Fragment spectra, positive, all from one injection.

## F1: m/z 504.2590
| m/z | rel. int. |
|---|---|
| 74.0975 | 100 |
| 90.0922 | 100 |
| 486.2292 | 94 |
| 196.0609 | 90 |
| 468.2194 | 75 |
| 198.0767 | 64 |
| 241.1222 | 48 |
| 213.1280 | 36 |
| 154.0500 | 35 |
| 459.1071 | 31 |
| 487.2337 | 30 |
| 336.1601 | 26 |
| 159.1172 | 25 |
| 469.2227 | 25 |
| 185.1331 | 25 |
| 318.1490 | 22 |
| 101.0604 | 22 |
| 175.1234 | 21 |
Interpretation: C27H38NO8+; most likely C27H37NO8 as [M+H]+. No structure assigned. This scan alone may not settle the call. (p = 0.70). Retention time: 9.6 min.
Peak assignments: 74.0975 C4H12N+; 90.0922 C4H12NO+; 101.0604 C5H9O2+; 154.0500 C7H8NO3+; 159.1172 C12H15+; 185.1331 C14H17+; 196.0609 C9H10NO4+; 198.0767 C9H12NO4+; 213.1280 C15H17O+; 241.1222 C16H17O2+; 318.1490 C18H22O5+•; 486.2292 C27H34O8+•

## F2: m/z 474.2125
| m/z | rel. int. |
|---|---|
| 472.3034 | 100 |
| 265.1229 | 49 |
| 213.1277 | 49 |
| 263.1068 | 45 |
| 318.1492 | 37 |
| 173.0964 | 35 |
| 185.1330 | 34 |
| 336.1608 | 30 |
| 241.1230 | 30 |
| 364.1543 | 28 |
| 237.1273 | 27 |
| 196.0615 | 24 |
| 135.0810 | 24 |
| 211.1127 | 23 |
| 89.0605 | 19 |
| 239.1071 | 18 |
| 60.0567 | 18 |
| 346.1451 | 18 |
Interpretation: C25H32NO8+; most likely C25H31NO8 as [M+H]+. No structure assigned. (p = 0.93). Retention time: 9.7 min.
Peak assignments: 89.0605 C4H9O2+; 135.0810 C9H11O+; 173.0964 C12H13O+; 185.1330 C14H17+; 196.0615 C9H10NO4+; 211.1127 C15H15O+; 213.1277 C15H17O+; 237.1273 C17H17O+; 239.1071 C16H15O2+; 241.1230 C16H17O2+; 263.1068 C18H15O2+; 265.1229 C18H17O2+; 318.1492 C18H22O5+•; 336.1608 C21H22NO3+ (C4H10O5 lost); 346.1451 C22H20NO3+ (C3H12O5 lost); 364.1543 C22H22NO4+ (C3H10O4 lost)

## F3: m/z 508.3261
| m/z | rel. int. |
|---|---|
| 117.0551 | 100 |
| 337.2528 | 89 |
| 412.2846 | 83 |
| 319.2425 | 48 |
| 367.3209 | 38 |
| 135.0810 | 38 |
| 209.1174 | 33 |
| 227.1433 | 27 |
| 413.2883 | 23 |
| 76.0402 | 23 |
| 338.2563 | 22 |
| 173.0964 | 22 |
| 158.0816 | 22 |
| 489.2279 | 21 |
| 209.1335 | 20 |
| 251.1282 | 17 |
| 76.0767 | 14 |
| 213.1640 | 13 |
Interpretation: Best ion formula, uncertain: C28H46NO7+. (p = 0.60). Retention time: 9.7 min.
Peak assignments: 76.0402 C2H6NO2+; 76.0767 C3H10NO+; 117.0551 C5H9O3+; 135.0810 C9H11O+; 158.0816 C7H12NO3+; 173.0964 C12H13O+; 209.1174 C12H17O3+; 209.1335 C16H17+; 213.1640 C16H21+; 227.1433 C16H19O+; 251.1282 C14H19O4+; 367.3209 C23H43O3+ (C5H3NO4 lost); 412.2846 C26H38NO3+ (C2H8O4 lost)

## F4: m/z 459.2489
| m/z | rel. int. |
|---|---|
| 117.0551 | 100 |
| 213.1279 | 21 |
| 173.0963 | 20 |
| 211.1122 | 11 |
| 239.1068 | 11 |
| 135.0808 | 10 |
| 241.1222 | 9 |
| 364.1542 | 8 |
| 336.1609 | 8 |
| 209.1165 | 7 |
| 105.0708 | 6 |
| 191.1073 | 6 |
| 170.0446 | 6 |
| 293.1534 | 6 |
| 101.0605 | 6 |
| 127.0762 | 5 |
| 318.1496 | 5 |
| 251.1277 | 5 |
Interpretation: Best ion formula, uncertain: C25H35N2O6+. This scan alone may not settle the call. (p = 0.83). Retention time: 9.7 min.
Peak assignments: 101.0605 C5H9O2+; 105.0708 C8H9+; 117.0551 C5H9O3+; 127.0762 C7H11O2+; 135.0808 C9H11O+; 170.0446 C7H8NO4+; 173.0963 C12H13O+; 191.1073 C12H15O2+; 211.1122 C15H15O+; 213.1279 C15H17O+; 239.1068 C16H15O2+; 241.1222 C16H17O2+; 251.1277 C14H19O4+; 293.1534 C20H21O2+ (C5H14N2O4 lost); 364.1542 C22H22NO4+ (C3H13NO2 lost)

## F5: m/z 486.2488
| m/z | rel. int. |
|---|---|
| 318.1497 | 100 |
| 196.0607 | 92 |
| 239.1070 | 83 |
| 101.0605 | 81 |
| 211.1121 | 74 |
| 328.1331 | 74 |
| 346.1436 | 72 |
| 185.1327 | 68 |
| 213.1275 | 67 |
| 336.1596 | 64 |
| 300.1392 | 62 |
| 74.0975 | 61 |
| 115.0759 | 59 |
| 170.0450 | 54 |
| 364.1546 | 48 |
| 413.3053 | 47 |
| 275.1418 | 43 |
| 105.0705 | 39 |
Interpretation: Best ion formula, uncertain: C27H36NO7+. (p = 0.61). Retention time: 9.7 min.
Peak assignments: 101.0605 C5H9O2+; 105.0705 C8H9+; 115.0759 C6H11O2+; 170.0450 C7H8NO4+; 185.1327 C14H17+; 196.0607 C9H10NO4+; 211.1121 C15H15O+; 213.1275 C15H17O+; 239.1070 C16H15O2+; 328.1331 C19H20O5+•; 336.1596 C21H22NO3+ (C6H14O4 lost); 346.1436 C19H22O6+•; 364.1546 C19H24O7+•

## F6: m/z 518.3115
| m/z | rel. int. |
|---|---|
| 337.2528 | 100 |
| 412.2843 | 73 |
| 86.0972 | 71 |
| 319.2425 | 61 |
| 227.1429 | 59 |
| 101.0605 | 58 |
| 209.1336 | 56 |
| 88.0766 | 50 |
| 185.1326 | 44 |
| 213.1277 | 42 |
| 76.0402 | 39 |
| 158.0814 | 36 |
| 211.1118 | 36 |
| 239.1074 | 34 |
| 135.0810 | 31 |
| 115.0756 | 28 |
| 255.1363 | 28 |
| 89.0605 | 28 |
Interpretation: Candidate ion formulas, none certain: C29H44NO7+, score 0.71. Assuming C29H44NO7+: assigned ions: 412.2843 C26H38NO3+, 337.2528 C24H33O+, 319.2425 C24H31+, 239.1074 C16H15O2+, 227.1429 C16H19O+, 213.1277 C15H17O+, 211.1118 C15H15O+, 209.1336 C16H17+, 185.1326 C14H17+, 158.0814 C7H12NO3+, 135.0810 C9H11O+, 115.0756 C6H11O2+, 101.0605 C5H9O2+. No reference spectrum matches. Retention time: 9.7 min.

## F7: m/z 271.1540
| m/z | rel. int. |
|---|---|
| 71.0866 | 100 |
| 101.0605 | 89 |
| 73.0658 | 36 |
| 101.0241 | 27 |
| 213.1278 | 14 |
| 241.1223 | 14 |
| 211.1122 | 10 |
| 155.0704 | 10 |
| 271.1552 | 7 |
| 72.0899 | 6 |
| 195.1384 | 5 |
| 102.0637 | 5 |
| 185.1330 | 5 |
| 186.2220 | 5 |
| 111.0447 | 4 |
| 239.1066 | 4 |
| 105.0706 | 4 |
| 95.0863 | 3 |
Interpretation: Best ion formula, uncertain: C14H23O5+. (p = 0.88). Retention time: 9.7 min.
Peak assignments: 71.0866 C5H11+; 73.0658 C4H9O+ (C10H14O4 lost); 101.0241 C4H5O3+ (C10H18O2 lost); 101.0605 C5H9O2+ (C9H14O3 lost); 155.0704 C8H11O3+ (C6H12O2 lost); 195.1384 C12H19O2+ (C2H4O3 lost); 271.1552 C14H23O5+ precursor

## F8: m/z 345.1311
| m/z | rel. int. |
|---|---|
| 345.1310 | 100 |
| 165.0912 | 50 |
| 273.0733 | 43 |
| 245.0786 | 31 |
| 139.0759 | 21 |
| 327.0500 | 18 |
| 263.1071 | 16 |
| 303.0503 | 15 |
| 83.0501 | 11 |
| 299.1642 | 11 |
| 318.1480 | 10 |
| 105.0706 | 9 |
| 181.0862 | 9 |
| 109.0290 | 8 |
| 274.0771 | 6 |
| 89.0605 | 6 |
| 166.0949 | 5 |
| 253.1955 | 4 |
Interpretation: C17H22NaO6+; most likely C17H22O6 as [M+Na]+. No structure assigned. (p = 0.77). Retention time: 9.7 min.
Peak assignments: 83.0501 C5H7O+; 89.0605 C4H9O2+; 105.0706 C8H9+; 109.0290 C6H5O2+; 139.0759 C8H11O2+; 165.0912 C10H13O2+ (C7H9NaO4 lost); 181.0862 C10H13O3+ (C7H9NaO3 lost); 245.0786 C12H14NaO4+ (C5H8O2 lost); 273.0733 C13H14NaO5+ (C4H8O lost); 345.1310 C17H22NaO6+ precursor

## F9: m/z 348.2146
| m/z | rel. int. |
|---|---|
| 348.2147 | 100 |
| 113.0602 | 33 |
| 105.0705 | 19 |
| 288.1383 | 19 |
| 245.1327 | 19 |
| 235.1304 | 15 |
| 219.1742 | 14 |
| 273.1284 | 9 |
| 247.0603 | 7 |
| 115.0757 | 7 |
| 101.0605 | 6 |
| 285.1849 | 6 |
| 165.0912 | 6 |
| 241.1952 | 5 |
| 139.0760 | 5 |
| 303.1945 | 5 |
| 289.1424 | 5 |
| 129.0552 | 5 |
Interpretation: C18H31NNaO4+; most likely C18H31NO4 as [M+Na]+. No structure assigned. (p = 0.81). Retention time: 9.7 min.
Peak assignments: 101.0605 C5H9O2+; 105.0705 C8H9+; 113.0602 C6H9O2+; 115.0757 C6H11O2+; 129.0552 C6H9O3+; 139.0760 C8H11O2+; 165.0912 C10H13O2+ (C8H18NNaO2 lost); 219.1742 C15H23O+ (C3H8NNaO3 lost); 235.1304 C12H20NaO3+ (C6H11NO lost); 285.1849 C17H26NaO2+ (CH5NO2 lost); 303.1945 C17H28NaO3+ (CH3NO lost); 348.2147 C18H31NNaO4+ precursor

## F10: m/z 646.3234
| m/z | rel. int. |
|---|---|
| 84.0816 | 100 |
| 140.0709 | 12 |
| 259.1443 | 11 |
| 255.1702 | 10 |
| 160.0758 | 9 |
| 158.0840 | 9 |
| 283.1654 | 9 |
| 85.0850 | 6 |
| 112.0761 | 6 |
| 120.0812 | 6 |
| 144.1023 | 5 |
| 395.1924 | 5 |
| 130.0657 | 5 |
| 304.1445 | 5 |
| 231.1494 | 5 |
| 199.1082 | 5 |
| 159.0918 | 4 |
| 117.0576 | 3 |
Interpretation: C35H44N5O7+; most likely C35H43N5O7 as [M+H]+. No structure assigned. (p = 0.86). Retention time: 9.7 min.
Candidates for C35H43N5O7 [M+H]+, with the chance of each: 0.14 apicidin F, COn1cc(CC2N=C(O)C(CCCCCC(=O)O)N=C(O)C3CCCCN3C(=O)C(Cc3ccccc3)N=C2O)c2ccccc21; 0.86 something else
Peak assignments: 84.0816 C5H10N+; 112.0761 C6H10NO+; 120.0812 C8H10N+; 130.0657 C9H8N+; 140.0709 C7H10NO2+; 144.1023 C7H14NO2+; 160.0758 C10H10NO+; 199.1082 C9H15N2O3+; 231.1494 C14H19N2O+; 255.1702 C13H23N2O3+; 259.1443 C15H19N2O2+; 283.1654 C14H23N2O4+; 304.1445 C19H18N3O+; 395.1924 C18H27N4O6+

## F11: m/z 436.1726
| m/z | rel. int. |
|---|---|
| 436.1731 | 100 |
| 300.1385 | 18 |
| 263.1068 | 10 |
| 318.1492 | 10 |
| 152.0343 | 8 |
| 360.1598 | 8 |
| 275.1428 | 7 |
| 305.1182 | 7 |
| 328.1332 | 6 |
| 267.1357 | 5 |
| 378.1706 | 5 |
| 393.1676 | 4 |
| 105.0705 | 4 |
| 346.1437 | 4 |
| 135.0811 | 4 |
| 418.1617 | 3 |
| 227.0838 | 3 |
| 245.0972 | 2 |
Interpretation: C23H27NNaO6+; most likely C23H27NO6 as [M+Na]+. No structure assigned. (p = 0.78). Retention time: 9.7 min.
Peak assignments: 105.0705 C8H9+; 135.0811 C9H11O+; 152.0343 C7H6NO3+; 245.0972 C18H13O+ (C5H14NNaO5 lost); 263.1068 C18H15O2+ (C5H12NNaO4 lost); 267.1357 C16H20NaO2+ (C7H7NO4 lost); 305.1182 C20H17O3+ (C3H10NNaO3 lost); 393.1676 C22H26NaO5+ (HNCO lost); 418.1617 C23H25NNaO5+ (H2O lost); 436.1731 C23H27NNaO6+ precursor

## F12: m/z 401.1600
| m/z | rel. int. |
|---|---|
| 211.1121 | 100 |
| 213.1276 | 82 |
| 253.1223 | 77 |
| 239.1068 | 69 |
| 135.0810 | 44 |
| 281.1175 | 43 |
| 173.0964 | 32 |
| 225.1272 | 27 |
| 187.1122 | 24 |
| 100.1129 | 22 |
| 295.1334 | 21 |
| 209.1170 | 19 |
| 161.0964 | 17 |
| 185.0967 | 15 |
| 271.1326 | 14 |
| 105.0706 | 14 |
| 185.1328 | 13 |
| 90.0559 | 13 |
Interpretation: C22H25O7+; most likely C22H24O7 as [M+H]+. No structure assigned. (p = 0.82). Retention time: 9.8 min.
Peak assignments: 105.0706 C8H9+; 135.0810 C9H11O+; 161.0964 C11H13O+; 173.0964 C12H13O+; 185.0967 C13H13O+; 185.1328 C14H17+; 187.1122 C13H15O+; 209.1170 C12H17O3+ (C10H8O4 lost); 211.1121 C15H15O+ (C7H10O6 lost); 213.1276 C15H17O+ (C7H8O6 lost); 225.1272 C16H17O+ (C6H8O6 lost); 239.1068 C16H15O2+ (C6H10O5 lost); 253.1223 C17H17O2+ (C5H8O5 lost); 271.1326 C17H19O3+ (C5H6O4 lost); 281.1175 C18H17O3+ (C4H8O4 lost); 295.1334 C19H19O3+ (C3H6O4 lost)

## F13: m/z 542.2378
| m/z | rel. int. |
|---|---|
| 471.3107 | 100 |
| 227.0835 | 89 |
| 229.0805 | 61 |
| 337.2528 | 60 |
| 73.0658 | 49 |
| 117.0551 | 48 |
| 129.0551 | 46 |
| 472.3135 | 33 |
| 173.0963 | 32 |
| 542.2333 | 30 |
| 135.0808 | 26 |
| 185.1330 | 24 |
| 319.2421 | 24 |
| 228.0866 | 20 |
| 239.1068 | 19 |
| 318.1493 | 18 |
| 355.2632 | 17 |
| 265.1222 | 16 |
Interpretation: Low-mass fragments fit 117.0551 C5H9O3+, 73.0658 C4H9O+. No formula scored well. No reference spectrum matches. Retention time: 9.8 min.

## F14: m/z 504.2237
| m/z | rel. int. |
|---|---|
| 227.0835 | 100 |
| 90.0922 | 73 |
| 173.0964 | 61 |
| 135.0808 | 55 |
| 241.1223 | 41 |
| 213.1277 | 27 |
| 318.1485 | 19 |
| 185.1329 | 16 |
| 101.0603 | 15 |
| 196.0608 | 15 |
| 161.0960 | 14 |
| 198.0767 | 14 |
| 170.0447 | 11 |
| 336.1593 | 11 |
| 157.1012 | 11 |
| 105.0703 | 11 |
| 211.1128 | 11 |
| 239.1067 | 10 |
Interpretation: Low-mass fragments fit 157.1012 C12H13+, 105.0703 C8H9+, 101.0603 C5H9O2+, 90.0922 C4H12NO+. No formula scored well. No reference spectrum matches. Retention time: 9.8 min.

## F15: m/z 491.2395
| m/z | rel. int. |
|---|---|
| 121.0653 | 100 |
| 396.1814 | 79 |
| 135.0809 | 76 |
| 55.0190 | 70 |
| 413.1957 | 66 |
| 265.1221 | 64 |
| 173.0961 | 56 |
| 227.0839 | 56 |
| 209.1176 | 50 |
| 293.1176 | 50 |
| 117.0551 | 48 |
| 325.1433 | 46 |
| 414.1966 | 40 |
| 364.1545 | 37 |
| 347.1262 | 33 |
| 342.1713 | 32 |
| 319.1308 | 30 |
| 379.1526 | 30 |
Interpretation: Best ion formula, uncertain: C25H35N2O8+. Another ion of the same compound would help confirm this. (p = 0.57). Retention time: 9.8 min.
Peak assignments: 55.0190 C3H3O+; 117.0551 C5H9O3+; 121.0653 C8H9O+; 135.0809 C9H11O+; 173.0961 C12H13O+; 209.1176 C12H17O3+; 265.1221 C18H17O2+; 319.1308 C16H19N2O5+ (C9H16O3 lost); 325.1433 C20H21O4+ (C5H14N2O4 lost); 342.1713 C20H24NO4+ (C5H11NO4 lost); 347.1262 C17H19N2O6+ (C8H16O2 lost); 364.1545 C22H22NO4+ (C3H13NO4 lost); 379.1526 C18H23N2O7+ (C7H12O lost); 396.1814 C23H26NO5+ (C2H9NO3 lost)

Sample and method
Organism or sample type: Fusarium fujikuroi
MS platform: Q Exactive
Material: culture extract
Medium: low-nitrogen ICI medium (6 mM NH4NO3)
Treatment: unconditioned medium control
Project: Fusarium
Accession: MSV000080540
